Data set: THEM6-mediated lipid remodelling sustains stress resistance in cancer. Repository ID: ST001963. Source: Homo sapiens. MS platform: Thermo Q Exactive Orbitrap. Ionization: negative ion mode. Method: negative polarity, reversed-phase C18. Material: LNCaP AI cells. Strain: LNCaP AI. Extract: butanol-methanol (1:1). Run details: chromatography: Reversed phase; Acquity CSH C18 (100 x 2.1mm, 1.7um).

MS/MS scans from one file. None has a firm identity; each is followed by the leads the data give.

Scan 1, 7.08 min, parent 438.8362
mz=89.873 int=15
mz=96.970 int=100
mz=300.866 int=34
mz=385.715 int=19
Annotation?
Reads as inorganic or metal-containing ion. Estimated probability 0.65.

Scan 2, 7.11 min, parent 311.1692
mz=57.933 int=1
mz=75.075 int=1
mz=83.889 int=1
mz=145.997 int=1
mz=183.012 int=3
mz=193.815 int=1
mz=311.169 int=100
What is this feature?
Tentatively C11-LAS, CCCCCCC(CCCC)c1ccc(S(=O)(=O)O)cc1 or a related isomer (C17H28O3S, [M-H]-).

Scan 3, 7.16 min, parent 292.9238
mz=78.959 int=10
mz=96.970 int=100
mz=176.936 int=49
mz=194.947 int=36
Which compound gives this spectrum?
Reads as inorganic or metal-containing ion. Estimated probability 0.80.

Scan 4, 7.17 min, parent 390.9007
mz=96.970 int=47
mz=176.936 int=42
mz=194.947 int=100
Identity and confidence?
Reads as inorganic or metal-containing ion. Estimated probability 0.80.

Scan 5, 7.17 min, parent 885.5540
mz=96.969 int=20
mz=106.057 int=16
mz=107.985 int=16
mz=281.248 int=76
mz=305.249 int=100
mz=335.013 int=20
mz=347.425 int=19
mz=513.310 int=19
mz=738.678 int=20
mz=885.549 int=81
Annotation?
C47H82O13P-; most likely C47H83O13P as [M-H]-. No structure assigned. Estimated probability 0.81.
Peak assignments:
885.549 C47H82O13P- (precursor)
305.249 C20H33O2-
281.248 C18H33O2-
96.969 H2O4P-

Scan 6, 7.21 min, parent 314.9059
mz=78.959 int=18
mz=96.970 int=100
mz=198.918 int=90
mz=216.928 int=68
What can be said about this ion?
Reads as inorganic or metal-containing ion. Estimated probability 0.80.

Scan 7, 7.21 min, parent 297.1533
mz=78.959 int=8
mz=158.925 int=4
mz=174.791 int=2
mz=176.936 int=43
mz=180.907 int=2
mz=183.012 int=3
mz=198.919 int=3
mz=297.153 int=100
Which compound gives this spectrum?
Reads as inorganic or metal-containing ion. Estimated probability 0.80.

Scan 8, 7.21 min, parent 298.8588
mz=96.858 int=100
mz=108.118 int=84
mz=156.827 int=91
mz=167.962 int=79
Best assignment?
Reads as inorganic or metal-containing ion. Estimated probability 0.65.

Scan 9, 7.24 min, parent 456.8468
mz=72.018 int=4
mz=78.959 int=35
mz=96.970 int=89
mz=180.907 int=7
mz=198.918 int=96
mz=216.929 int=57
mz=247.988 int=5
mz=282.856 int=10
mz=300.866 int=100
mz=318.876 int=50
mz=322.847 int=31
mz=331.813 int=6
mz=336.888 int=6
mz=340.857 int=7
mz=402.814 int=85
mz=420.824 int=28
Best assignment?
Reads as inorganic or metal-containing ion. Estimated probability 0.80.

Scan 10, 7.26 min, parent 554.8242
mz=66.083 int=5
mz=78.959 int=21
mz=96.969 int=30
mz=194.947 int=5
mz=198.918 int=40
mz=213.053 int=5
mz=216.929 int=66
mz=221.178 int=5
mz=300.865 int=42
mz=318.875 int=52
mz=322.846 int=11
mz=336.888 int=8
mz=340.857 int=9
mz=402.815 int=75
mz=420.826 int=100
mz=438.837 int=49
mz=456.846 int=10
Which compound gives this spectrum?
Reads as inorganic or metal-containing ion. Estimated probability 0.80.

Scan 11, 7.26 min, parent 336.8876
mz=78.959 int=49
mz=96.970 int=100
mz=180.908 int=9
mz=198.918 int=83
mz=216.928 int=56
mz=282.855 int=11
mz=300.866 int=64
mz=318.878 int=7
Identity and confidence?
Reads as inorganic or metal-containing ion. Estimated probability 0.80.

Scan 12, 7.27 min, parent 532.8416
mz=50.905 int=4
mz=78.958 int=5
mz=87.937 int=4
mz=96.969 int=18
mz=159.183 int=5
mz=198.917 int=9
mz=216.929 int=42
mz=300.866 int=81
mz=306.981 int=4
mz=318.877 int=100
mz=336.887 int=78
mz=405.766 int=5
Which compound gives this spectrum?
Reads as inorganic or metal-containing ion. Estimated probability 0.80.

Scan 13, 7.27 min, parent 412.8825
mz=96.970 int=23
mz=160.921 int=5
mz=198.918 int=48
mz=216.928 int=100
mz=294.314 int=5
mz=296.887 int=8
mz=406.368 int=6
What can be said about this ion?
Reads as inorganic or metal-containing ion. Estimated probability 0.80.

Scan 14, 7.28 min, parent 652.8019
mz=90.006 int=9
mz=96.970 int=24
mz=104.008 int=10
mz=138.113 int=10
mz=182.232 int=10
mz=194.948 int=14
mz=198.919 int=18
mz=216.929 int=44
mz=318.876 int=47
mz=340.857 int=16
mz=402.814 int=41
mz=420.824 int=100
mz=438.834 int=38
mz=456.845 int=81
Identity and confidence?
Reads as inorganic or metal-containing ion. Estimated probability 0.80.

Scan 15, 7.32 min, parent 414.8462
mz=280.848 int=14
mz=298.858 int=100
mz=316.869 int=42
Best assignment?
Reads as inorganic or metal-containing ion. Estimated probability 0.80.

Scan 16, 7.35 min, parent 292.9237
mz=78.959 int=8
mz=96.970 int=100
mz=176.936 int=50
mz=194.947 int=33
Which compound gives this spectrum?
Reads as inorganic or metal-containing ion. Estimated probability 0.80.

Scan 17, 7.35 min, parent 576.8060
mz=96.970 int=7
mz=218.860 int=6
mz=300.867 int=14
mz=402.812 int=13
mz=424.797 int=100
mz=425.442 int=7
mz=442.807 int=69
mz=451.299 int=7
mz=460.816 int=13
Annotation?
Reads as inorganic or metal-containing ion. Estimated probability 0.80.

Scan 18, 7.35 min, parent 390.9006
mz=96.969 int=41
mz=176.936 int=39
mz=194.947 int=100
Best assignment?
Reads as inorganic or metal-containing ion. Estimated probability 0.80.

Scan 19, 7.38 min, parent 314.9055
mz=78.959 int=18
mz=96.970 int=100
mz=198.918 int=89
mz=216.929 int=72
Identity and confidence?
Reads as inorganic or metal-containing ion. Estimated probability 0.80.

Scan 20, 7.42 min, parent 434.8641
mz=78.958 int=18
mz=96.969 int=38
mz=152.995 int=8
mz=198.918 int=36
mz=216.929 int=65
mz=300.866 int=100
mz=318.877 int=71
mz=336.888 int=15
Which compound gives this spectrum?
Reads as inorganic or metal-containing ion. Estimated probability 0.80.

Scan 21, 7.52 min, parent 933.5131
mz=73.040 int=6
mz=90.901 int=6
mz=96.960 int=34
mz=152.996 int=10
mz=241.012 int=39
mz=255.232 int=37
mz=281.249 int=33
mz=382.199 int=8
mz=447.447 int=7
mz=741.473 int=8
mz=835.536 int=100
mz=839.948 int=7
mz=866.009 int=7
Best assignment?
Losses from the precursor: H3PO4 to 835.536.

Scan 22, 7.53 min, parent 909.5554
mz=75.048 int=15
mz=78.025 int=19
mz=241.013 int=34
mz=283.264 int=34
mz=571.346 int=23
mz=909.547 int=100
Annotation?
Ion formula probably C49H82O13P-. A better scan would help confirm this.

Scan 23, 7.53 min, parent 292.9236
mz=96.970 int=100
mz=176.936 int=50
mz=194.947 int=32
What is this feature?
Reads as inorganic or metal-containing ion. Estimated probability 0.80.

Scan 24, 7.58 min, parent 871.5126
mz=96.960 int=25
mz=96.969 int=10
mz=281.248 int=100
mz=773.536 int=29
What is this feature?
Probably PI 34:1, C43H81O13P, as [M+Cl]-. Another ion of the same compound would help confirm this. Estimated probability 0.88.
Peak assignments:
773.536 C43H78ClO9- (loss of H3PO4)
281.248 C18H33O2-

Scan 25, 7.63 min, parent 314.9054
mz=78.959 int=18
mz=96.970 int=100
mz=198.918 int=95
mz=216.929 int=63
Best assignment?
Reads as inorganic or metal-containing ion. Estimated probability 0.80.
